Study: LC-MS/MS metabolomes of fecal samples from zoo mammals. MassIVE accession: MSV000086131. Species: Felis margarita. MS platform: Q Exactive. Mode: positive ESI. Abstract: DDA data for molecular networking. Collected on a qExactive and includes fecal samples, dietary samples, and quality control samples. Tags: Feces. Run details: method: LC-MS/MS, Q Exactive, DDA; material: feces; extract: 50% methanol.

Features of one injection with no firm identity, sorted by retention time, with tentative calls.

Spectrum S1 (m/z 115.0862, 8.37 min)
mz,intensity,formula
56.0498,3,C3H6N+ loss of C2H5NO
58.0654,22,C3H8N+ loss of C2H3NO
87.0916,15,C4H11N2+ loss of CO
115.0865,100,C5H11N2O+ (precursor)
What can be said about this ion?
Tentatively 1,3-Dimethyl-2-imidazolidinone, CN1CCN(C)C1=O (C5H10N2O, [M+H]+).
Candidates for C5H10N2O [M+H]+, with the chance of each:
  1,3-Dimethyl-2-imidazolidinone, CN1CCN(C)C1=O (0.68)
  1-methylpiperazin-2-one, CN1CCNCC1=O (0.07)
  something else (0.25)

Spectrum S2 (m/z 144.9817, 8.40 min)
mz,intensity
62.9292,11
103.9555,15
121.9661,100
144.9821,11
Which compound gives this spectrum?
Likely inorganic or metal-containing ion.

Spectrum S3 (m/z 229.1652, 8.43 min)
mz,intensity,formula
95.1017,6,
115.0867,100,C5H11N2O+
147.0660,11,
164.9841,6,
188.0936,7,
What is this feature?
Composition C10H21N4O2+; not identified further. A better scan would help confirm this.

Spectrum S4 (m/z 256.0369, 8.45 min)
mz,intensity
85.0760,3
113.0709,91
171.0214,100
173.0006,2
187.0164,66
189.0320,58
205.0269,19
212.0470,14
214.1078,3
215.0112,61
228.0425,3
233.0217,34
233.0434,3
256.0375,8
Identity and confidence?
Losses from the precursor: CO2 to 212.0470. By mass alone: 113.0709 C5H9N2O+.

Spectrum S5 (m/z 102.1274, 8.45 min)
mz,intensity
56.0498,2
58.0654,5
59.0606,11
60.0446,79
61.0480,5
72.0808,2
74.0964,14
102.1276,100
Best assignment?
Composition C6H16N+; not identified further.

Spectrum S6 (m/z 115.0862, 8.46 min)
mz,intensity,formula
56.0498,3,C3H6N+ loss of C2H5NO
58.0654,22,C3H8N+ loss of C2H3NO
87.0917,14,C4H11N2+ loss of CO
115.0865,100,C5H11N2O+ (precursor)
Annotation?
Tentatively 1,3-Dimethyl-2-imidazolidinone, CN1CCN(C)C1=O (C5H10N2O, [M+H]+).
Candidates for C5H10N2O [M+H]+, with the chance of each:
  1,3-Dimethyl-2-imidazolidinone, CN1CCN(C)C1=O (0.68)
  1-methylpiperazin-2-one, CN1CCNCC1=O (0.07)
  something else (0.25)

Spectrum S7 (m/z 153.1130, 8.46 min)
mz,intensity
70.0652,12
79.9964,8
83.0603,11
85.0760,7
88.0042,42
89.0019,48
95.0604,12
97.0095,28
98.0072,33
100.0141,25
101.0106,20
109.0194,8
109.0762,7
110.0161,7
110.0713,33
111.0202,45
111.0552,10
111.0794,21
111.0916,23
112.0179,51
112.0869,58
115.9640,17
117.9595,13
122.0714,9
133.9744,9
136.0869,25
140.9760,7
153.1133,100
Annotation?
Composition C7H13N4+; not identified further. A better scan would help confirm this.

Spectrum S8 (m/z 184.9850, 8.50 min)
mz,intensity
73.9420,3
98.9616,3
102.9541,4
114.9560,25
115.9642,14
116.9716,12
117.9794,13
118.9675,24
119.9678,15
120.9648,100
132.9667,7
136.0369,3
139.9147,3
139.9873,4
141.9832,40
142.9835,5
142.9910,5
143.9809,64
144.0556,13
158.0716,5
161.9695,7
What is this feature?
Likely inorganic or metal-containing ion.

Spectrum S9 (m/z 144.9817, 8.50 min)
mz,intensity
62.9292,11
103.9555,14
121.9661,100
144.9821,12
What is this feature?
Likely inorganic or metal-containing ion.

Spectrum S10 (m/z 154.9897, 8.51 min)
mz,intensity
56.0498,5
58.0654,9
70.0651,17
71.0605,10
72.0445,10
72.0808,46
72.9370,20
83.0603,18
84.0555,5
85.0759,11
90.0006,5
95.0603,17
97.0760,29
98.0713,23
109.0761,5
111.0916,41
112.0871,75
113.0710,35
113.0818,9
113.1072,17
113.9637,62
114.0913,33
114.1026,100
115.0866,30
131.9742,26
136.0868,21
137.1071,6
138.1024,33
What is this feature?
Probably not a sample metabolite as such: iron adduct ion, FeC4H7N2O+. A better scan would help confirm this.

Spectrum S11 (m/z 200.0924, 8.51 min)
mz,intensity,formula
66.0339,3,
74.0964,11,
81.0447,2,
90.9768,16,
93.0447,2,
100.0756,6,
115.9639,3,
117.9594,35,
118.0399,22,C6H4N3+ loss of C4H6N2
120.0554,3,
122.0711,3,
132.0556,15,C7H6N3+ loss of C3H4N2
133.0631,9,
135.9701,9,
136.0507,7,
146.0709,5,C8H8N3+ loss of C2H2N2
158.0589,3,
158.0709,2,
158.1542,3,
158.9860,3,
159.0665,76,C8H7N4+ loss of C2H3N
160.0744,91,C8H8N4+•
173.0821,14,C9H9N4+ loss of HCN
177.0768,2,
200.0929,100,C10H10N5+ (precursor)
Best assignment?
Composition C10H10N5+; not identified further. A better scan would help confirm this.

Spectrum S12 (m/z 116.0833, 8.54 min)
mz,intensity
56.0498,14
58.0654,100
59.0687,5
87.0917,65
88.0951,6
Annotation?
By mass alone: 58.0654 C3H8N+, 56.0498 C3H6N+.

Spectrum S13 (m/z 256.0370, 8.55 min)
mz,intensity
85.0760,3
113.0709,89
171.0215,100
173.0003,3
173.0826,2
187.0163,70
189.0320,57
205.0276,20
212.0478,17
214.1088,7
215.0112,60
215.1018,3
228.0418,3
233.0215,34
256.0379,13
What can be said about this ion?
Losses from the precursor: CO2 to 212.0478. By mass alone: 113.0709 C5H9N2O+.

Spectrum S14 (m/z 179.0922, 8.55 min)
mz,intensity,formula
56.0134,9,C2H2NO+
56.0497,2,
68.0496,3,
69.0448,3,
81.0447,3,
83.0604,3,
95.0603,12,C5H7N2+ loss of C3H4N2O
96.0557,7,C4H6N3+ loss of C4H5NO
97.0396,18,C4H5N2O+ loss of C4H6N2
97.0760,2,
110.0712,7,C5H8N3+ loss of C3H3NO
113.9637,12,
120.0557,7,C6H6N3+ loss of C2H5NO
122.0714,4,
124.0868,3,
128.9505,3,
131.9743,3,
136.0870,7,C7H10N3+ loss of HNCO
137.0821,100,C6H9N4+ loss of C2H2O
138.0660,12,C6H8N3O+ loss of C2H3N
138.1026,5,
141.0656,5,
151.0976,2,
152.0818,4,C7H10N3O+ loss of HCN
155.9743,4,
161.0815,5,C8H9N4+ loss of H2O
162.1024,5,
179.0926,51,C8H11N4O+ (precursor)
What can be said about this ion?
Best ion formula, uncertain: C8H11N4O+.

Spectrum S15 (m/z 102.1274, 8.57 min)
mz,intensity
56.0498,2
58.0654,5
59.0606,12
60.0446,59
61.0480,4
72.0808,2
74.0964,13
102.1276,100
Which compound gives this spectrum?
Composition C6H16N+; not identified further.

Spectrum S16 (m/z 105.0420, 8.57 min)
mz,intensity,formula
55.0182,7,
64.0160,100,C2H3NNa+ loss of C2H3N
64.0186,19,C4H2N+ loss of H4NNa
105.0447,19,
Which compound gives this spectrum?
Best ion formula, uncertain: C4H6N2Na+. A better scan would help confirm this.

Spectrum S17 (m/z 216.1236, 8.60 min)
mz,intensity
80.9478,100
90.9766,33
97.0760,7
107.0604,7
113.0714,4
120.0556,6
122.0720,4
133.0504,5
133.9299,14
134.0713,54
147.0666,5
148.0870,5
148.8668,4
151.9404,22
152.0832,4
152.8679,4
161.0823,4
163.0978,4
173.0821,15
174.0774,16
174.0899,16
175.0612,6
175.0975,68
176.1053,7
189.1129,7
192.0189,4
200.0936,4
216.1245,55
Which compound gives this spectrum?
Composition C11H14N5+; not identified further.

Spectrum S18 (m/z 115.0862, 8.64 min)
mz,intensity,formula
56.0498,3,C3H6N+ loss of C2H5NO
58.0654,21,C3H8N+ loss of C2H3NO
87.0917,14,C4H11N2+ loss of CO
115.0866,100,C5H11N2O+ (precursor)
Identity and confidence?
Likely formula C5H10N2O ([M+H]+, ion C5H11N2O+).
Candidates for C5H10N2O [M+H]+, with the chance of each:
  1,3-Dimethyl-2-imidazolidinone, CN1CCN(C)C1=O (0.34)
  1-methylpiperazin-2-one, CN1CCNCC1=O (0.07)
  something else (0.59)

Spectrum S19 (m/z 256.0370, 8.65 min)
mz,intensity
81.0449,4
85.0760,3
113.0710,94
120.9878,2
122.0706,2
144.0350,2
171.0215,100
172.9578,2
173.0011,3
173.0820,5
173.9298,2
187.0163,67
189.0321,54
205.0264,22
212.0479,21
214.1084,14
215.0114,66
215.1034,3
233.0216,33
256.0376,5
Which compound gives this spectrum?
Losses from the precursor: CO2 to 212.0479. By mass alone: 113.0710 C5H9N2O+.
